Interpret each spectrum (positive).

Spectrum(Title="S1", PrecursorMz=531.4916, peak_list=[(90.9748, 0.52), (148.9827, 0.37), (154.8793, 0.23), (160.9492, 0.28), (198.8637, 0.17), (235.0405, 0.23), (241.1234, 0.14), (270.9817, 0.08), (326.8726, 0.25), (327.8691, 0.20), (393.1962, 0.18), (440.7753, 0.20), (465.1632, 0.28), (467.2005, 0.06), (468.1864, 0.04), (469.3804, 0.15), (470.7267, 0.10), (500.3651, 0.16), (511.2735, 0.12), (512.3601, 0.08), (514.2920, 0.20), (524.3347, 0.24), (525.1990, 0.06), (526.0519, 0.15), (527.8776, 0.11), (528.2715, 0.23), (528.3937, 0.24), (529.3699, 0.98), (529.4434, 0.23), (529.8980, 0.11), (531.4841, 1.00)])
Ion formula probably C32H64N2NaO2+. Another ion of the same compound would help confirm this. Much of the strong signal is not assigned to this ion. tR 9.7 min.

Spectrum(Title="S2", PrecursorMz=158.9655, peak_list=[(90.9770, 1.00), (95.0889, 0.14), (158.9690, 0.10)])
Reads as salt cluster ion (C2H2O4Na3+). A better scan would help confirm this. tR 9.8 min.

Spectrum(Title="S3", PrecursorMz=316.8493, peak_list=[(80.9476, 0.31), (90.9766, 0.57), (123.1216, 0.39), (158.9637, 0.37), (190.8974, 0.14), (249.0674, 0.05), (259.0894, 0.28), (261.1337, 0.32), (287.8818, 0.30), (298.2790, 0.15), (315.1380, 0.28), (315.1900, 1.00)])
Reads as inorganic or metal-containing ion. A better scan would help confirm this. tR 9.8 min.

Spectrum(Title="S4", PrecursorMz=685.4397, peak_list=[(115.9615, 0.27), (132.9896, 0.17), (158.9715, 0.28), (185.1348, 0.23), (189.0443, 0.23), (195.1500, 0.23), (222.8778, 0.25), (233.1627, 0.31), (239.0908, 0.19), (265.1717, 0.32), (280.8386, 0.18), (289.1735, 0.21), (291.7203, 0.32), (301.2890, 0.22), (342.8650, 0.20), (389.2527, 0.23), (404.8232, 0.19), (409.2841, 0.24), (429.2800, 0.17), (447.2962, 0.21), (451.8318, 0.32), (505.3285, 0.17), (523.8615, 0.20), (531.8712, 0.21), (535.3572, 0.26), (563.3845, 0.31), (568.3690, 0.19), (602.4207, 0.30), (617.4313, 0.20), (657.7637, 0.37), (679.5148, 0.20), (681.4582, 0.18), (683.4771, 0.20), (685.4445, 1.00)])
Ion formula probably C42H63NaO4P+. Another ion of the same compound would help confirm this. tR 9.8 min.

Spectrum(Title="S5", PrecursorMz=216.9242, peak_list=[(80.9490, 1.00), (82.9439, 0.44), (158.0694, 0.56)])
Reads as salt cluster ion (C2O2ClF3Na3+). A better scan would help confirm this. tR 9.8 min.

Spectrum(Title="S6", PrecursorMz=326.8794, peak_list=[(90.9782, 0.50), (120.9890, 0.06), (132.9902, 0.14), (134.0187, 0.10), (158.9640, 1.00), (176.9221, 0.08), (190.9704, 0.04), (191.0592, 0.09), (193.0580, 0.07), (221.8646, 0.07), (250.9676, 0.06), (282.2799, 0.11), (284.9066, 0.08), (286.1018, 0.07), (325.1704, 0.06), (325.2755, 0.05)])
Reads as salt cluster ion (C2H4O4Cl2F3Na3K+). A better scan would help confirm this. tR 9.9 min.

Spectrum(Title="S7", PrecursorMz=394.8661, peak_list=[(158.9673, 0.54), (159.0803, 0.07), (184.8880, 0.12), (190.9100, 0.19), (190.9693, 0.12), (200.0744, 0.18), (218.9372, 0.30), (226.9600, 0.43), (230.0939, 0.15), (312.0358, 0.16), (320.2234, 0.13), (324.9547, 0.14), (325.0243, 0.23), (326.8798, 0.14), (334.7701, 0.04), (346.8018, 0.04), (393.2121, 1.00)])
Reads as salt cluster ion (C3H7O8Cl2Na5K+). A better scan would help confirm this. tR 9.9 min.

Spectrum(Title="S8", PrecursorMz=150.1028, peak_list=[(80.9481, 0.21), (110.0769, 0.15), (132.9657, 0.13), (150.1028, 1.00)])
Composition C8H12N3+; not identified further. A better scan would help confirm this. tR 9.9 min.

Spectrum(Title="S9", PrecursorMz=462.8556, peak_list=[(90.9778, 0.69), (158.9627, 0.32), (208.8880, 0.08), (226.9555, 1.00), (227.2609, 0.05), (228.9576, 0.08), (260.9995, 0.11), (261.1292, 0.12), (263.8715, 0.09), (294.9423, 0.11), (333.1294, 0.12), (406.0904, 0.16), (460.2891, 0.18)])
Reads as inorganic or metal-containing ion. tR 9.9 min.

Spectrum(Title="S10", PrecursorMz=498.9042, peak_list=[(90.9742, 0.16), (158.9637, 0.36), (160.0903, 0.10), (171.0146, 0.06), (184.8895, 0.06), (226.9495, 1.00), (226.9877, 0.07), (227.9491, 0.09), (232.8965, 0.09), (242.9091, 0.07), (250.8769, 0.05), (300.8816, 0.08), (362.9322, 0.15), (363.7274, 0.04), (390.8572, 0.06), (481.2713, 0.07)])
Reads as inorganic or metal-containing ion. tR 9.9 min.

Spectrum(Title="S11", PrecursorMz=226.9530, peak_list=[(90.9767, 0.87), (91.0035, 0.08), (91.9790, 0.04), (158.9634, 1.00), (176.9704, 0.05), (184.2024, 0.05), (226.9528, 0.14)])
Reads as salt cluster ion (C3H3O6Na4+). A better scan would help confirm this. tR 9.9 min.

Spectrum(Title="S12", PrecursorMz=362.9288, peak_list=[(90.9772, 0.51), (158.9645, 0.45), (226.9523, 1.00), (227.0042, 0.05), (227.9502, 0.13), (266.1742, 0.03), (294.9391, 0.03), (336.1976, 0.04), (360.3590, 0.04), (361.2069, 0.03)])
Reads as inorganic or metal-containing ion. tR 10.0 min.

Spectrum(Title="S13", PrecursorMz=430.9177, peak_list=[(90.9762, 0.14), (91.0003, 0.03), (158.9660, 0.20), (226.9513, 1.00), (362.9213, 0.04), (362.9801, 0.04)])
Reads as inorganic or metal-containing ion. tR 10.0 min.

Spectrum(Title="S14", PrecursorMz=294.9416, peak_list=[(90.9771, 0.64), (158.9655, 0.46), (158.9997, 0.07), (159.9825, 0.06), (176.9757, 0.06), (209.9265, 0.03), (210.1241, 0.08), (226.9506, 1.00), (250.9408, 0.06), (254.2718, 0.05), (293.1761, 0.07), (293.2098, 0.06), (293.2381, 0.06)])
Reads as salt cluster ion (C4O4F6Na3+). tR 10.0 min.

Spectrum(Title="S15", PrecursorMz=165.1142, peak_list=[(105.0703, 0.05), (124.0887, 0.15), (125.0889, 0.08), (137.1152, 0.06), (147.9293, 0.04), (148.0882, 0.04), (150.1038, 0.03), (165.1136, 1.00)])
Ion formula probably C8H13N4+. A better scan would help confirm this. tR 10.0 min.

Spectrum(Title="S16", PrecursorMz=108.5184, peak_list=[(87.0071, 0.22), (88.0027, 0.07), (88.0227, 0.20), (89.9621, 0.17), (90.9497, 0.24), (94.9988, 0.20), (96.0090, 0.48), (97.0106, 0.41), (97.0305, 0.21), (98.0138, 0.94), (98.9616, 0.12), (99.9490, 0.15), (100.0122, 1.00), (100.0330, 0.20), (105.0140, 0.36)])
No confident formula. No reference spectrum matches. tR 10.0 min.

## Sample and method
Organism: Homo sapiens
Mass spectrometer: maXis
Study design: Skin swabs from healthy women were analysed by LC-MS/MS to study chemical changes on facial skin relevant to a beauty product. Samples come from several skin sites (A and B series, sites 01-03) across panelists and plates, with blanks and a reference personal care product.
Run details: method: C18 reverse phase, ESI positive, maXis; extract: ethanol-water 1:1; material: facial skin swab; clinical group: healthy
Project: Shiseido skin samples
Tags: skin, beauty products
MassIVE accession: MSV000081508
